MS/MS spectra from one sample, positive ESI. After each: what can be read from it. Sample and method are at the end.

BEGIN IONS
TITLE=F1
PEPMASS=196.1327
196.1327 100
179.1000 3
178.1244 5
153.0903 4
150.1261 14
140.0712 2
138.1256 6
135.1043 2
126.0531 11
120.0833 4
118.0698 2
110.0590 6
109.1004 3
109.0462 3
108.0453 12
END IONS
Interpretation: Ion formula C11H18NO2+; adduct and structure open. Retention 3.0 min.

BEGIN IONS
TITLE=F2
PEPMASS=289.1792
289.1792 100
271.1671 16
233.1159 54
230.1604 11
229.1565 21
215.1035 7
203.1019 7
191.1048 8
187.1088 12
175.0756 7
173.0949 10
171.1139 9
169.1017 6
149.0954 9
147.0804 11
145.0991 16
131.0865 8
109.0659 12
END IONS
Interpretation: Ion formula C18H25O3+; adduct and structure open. A better scan would help confirm this. Retention 2.9 min.

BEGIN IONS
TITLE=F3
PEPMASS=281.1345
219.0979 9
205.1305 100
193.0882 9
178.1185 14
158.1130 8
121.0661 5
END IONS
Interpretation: Ranked ion formulas (unconfirmed): C10H21N2O7+, score 0.15. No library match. Retention 2.9 min.

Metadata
Sample origin: Alcyonacea (coral)
Mass spectrometer: maXis 4G
Preparation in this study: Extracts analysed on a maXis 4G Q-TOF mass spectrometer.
Material: coral extract
Method: maXis 4G, LC-MS/MS
Study: SIO coral
